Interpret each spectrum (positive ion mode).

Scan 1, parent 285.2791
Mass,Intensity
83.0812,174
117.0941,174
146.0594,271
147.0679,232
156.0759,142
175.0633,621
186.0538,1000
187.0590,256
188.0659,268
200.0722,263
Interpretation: Ion formula probably C18H37O2+. Much of the strong signal is not assigned to this ion. It comes off at 580 s.

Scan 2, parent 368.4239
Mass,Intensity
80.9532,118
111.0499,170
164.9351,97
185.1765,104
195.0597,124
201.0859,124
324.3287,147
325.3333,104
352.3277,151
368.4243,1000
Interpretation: Ion formula probably C25H54N+. A better scan would help confirm this. Much of the strong signal is not assigned to this ion. It comes off at 587 s.

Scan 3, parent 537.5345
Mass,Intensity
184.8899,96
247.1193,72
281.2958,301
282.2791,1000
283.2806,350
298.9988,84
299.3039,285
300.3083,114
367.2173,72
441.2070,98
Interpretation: Likely formula C34H68N2O2 ([M+H]+, ion C34H69N2O2+). (p = 0.77). It comes off at 630 s.
Structure candidates for C34H68N2O2 [M+H]+, most likely first: 0.20 N-[2-(hexadecanoylamino)ethyl]hexadecanamide, CCCCCCCCCCCCCCCC(=O)NCCNC(=O)CCCCCCCCCCCCCCC | 0.03 2-hexyl-N-[2-(2-hexyldecanoylamino)ethyl]decanamide, CCCCCCCCC(CCCCCC)C(=O)NCCNC(=O)C(CCCCCC)CCCCCCCC | 0.77 not listed
Fragment ions: 281.2958 C18H37N2+ | 282.2791 C18H36NO+ | 299.3039 C18H39N2O+

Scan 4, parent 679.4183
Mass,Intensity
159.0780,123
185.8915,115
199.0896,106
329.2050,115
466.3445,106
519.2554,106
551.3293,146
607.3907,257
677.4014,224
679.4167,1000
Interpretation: Ion formula probably C39H60NaO8+. This ion alone may not settle the call. It comes off at 514 s.

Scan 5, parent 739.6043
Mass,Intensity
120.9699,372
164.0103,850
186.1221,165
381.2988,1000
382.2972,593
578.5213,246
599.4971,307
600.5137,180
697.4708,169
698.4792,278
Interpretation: Ion formula C42H84NaO8+; adduct and structure open. A better scan would help confirm this. Much of the strong signal is not assigned to this ion. It comes off at 553 s.

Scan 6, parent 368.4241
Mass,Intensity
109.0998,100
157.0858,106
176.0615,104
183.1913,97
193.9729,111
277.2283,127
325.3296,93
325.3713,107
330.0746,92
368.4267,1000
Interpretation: Ion formula probably C25H54N+. A better scan would help confirm this. It comes off at 619 s.

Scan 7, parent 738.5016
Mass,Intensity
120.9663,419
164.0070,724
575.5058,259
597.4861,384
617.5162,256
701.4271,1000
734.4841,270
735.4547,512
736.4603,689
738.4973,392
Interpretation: Ion formula C39H74NNaO8P+; adduct and structure open. This ion alone may not settle the call. Much of the strong signal is not assigned to this ion. It comes off at 700 s.

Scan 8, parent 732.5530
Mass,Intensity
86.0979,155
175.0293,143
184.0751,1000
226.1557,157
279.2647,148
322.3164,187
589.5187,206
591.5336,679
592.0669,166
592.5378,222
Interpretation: Ion formula C40H79NO8P+; adduct and structure open. It comes off at 535 s.

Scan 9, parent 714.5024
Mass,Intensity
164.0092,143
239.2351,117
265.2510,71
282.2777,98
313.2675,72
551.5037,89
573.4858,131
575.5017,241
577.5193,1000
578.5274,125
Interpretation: Tentatively the lipid PE 34:3 (C39H72NO8P, [M+H]+). A better scan would help confirm this. (p = 0.64). It comes off at 590 s.
Fragment ions: 164.0092 C4H7NO4P+ | 239.2351 C16H31O+ | 265.2510 C18H33O+ | 282.2777 C18H36NO+ | 551.5037 C35H67O4+ | 573.4858 C37H65O4+ | 575.5017 C37H67O4+ | 577.5193 C37H69O4+

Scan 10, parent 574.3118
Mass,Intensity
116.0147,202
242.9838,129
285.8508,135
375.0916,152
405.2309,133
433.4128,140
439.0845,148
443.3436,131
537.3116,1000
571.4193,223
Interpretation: Unassigned. It comes off at 575 s.

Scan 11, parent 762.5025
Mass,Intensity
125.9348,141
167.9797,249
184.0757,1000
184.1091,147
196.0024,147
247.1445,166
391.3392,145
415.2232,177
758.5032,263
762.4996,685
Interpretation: Ion formula probably C43H73NO8P+. A better scan would help confirm this. (p = 0.68). It comes off at 577 s.
Fragment ions: 184.0757 C12H10NO+ | 184.1091 C6H19NO3P+ | 247.1445 C12H24O3P+ | 391.3392 C22H47O5+

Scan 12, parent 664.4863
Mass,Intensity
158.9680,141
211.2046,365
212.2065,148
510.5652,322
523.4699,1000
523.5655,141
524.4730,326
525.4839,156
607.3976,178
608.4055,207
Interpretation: Ion formula probably C35H71NO8P+. A better scan would help confirm this. It comes off at 614 s.

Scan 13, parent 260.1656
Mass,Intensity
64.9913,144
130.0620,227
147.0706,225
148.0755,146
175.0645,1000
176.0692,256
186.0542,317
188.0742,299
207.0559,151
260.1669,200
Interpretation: Ion formula C16H22NO2+; adduct and structure open. Much of the strong signal is not assigned to this ion. It comes off at 717 s.

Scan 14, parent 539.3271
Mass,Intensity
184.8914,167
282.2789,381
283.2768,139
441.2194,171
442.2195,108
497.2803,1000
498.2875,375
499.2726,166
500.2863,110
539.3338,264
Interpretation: Likely formula C31H49O4P ([M+Na]+, ion C31H49NaO4P+). Likely class: Organic phosphoric acids and derivatives. This ion alone may not settle the call. (p = 0.88). It comes off at 623 s.
Fragment ions: 497.2803 C28H43NaO4P+ (loss of C3H6)

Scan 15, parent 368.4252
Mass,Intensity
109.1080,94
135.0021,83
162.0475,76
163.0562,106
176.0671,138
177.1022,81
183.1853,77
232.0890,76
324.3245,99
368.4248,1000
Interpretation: Ion formula probably C25H54N+. A better scan would help confirm this. It comes off at 713 s.

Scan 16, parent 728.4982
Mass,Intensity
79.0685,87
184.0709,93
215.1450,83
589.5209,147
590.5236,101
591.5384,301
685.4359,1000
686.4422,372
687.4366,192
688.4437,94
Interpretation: Unknown. It comes off at 562 s.

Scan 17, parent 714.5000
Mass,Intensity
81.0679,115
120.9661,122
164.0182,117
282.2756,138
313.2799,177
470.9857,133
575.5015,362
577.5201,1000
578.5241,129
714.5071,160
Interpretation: Not annotated. It comes off at 517 s.

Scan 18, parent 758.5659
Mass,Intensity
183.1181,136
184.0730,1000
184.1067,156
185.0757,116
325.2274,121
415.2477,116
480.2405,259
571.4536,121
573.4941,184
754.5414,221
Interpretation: Ion formula probably C42H81NO8P+. It comes off at 570 s.

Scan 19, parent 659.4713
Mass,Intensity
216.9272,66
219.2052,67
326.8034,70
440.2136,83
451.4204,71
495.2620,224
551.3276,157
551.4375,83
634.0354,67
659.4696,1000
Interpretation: Ion formula probably C34H68NaO10+. This ion alone may not settle the call. It comes off at 573 s.

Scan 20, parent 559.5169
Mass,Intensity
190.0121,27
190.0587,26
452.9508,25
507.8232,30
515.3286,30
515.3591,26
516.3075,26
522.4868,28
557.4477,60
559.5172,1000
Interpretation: Ion formula probably C34H68N2NaO2+. This ion alone may not settle the call. It comes off at 630 s.

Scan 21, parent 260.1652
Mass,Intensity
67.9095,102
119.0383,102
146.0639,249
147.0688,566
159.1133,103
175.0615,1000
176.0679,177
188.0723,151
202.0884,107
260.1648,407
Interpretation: [M+H]+ of C16H21NO2; probably 2-heptyl-3-hydroxy-4(1H)-Quinolone, CCCCCCCc1nc2ccccc2c(O)c1O or a near isomer. It comes off at 641 s.

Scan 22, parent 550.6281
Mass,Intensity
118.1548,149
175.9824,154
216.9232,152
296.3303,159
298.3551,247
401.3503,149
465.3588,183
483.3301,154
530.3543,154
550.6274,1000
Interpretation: Ion formula probably C38H80N+. Much of the strong signal is not assigned to this ion. It comes off at 673 s.

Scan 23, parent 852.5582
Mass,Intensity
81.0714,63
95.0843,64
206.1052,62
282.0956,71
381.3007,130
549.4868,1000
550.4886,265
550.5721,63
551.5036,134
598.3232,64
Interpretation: Tentatively the lipid PI 34:2 (C43H79O13P, [M+NH4]+). (p = 0.66). It comes off at 552 s.
Fragment ions: 95.0843 C7H11+ | 282.0956 C13H16NO6+ | 381.3007 C23H41O4+ | 549.4868 C35H65O4+ | 551.5036 C35H67O4+

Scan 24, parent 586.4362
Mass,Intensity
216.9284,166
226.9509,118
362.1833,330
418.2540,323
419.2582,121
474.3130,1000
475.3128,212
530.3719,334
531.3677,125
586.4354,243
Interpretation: Ion formula probably C38H56N3O2+. (p = 0.59). It comes off at 709 s.
Fragment ions: 362.1833 C22H24N3O2+ | 474.3130 C30H40N3O2+ | 530.3719 C34H48N3O2+ (loss of C4H8) | 586.4354 C38H56N3O2+ (precursor)

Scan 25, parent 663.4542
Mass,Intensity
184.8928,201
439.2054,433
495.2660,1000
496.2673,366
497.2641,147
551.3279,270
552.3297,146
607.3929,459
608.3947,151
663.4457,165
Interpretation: Likely formula C42H63O4P ([M+H]+, ion C42H64O4P+). Likely class: Organic phosphoric acids and derivatives. (p = 0.82). It comes off at 560 s.
Structure candidates for C42H63O4P [M+H]+, most likely first: 0.38 Tris(2,4-di-tert-butylphenyl)phosphate, CC(C)(C)c1ccc(OP(=O)(Oc2ccc(C(C)(C)C)cc2C(C)(C)C)Oc2ccc(C(C)(C)C)cc2C(C)(C)C)c(C(C)(C)C)c1 | 0.06 CC(C)(C)c1cc(OP(=O)(Oc2ccc(C(C)(C)C)cc2C(C)(C)C)Oc2ccc(C(C)(C)C)cc2C(C)(C)C)cc(C(C)(C)C)c1 | 0.06 tris(2,6-ditert-butylphenyl) phosphate, CC(C)(C)c1cccc(C(C)(C)C)c1OP(=O)(Oc1c(C(C)(C)C)cccc1C(C)(C)C)Oc1c(C(C)(C)C)cccc1C(C)(C)C | 0.04 tris(2,5-ditert-butylphenyl) phosphate, CC(C)(C)c1ccc(C(C)(C)C)c(OP(=O)(Oc2cc(C(C)(C)C)ccc2C(C)(C)C)Oc2cc(C(C)(C)C)ccc2C(C)(C)C)c1 | 0.46 not listed
Fragment ions: 439.2054 C26H32O4P+ | 495.2660 C30H40O4P+ | 551.3279 C34H48O4P+ | 607.3929 C38H56O4P+ (loss of C4H8) | 663.4457 C42H64O4P+ (precursor)

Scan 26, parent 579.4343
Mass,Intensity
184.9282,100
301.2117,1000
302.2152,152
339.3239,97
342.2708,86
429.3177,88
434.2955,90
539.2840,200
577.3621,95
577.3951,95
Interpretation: Ion formula probably C31H60N2NaO6+. This ion alone may not settle the call. (p = 0.78). It comes off at 539 s.
Fragment ions: 339.3239 C22H43O2+

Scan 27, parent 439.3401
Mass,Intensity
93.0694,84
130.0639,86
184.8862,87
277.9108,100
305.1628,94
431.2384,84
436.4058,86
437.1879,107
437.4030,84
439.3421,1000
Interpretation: Ion formula probably C24H48NaO5+. This ion alone may not settle the call. It comes off at 581 s.

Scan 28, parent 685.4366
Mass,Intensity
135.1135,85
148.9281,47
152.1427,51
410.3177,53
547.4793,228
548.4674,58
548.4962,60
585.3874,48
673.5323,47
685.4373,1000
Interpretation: Ion formula C42H63NaO4P+; adduct and structure open. This ion alone may not settle the call. It comes off at 537 s.

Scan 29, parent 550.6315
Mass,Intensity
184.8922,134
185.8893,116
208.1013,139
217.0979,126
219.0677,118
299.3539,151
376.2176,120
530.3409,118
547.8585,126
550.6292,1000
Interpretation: Ion formula probably C38H80N+. A better scan would help confirm this. Much of the strong signal is not assigned to this ion. It comes off at 639 s.

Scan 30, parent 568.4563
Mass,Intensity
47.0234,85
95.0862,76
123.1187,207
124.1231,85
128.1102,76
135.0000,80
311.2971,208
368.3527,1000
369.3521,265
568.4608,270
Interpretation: Likely formula C33H61NO6 ([M+H]+, ion C33H62NO6+). A better scan would help confirm this. (p = 0.82). It comes off at 510 s.
Structure candidates for C33H61NO6 [M+H]+, most likely first: 0.18 CCCCCCCCCCCCCCCCCC(=O)OCCN1C(C)(C)CC(OC(=O)CCC(=O)O)CC1(C)C (in silico) | 0.82 not listed
Fragment ions: 95.0862 C7H11+ | 368.3527 C23H46NO2+ | 568.4608 C33H62NO6+ (precursor)

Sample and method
Species named by the depositors: Homo sapiens
MS platform: maXis
Preparation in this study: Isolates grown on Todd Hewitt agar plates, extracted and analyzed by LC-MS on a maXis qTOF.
Medium: Todd Hewitt agar
Material: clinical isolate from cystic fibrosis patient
Project: CF Strains Todd Hewitt Agar
Tags: Cystic fibrosis, bacterial isolates
Repository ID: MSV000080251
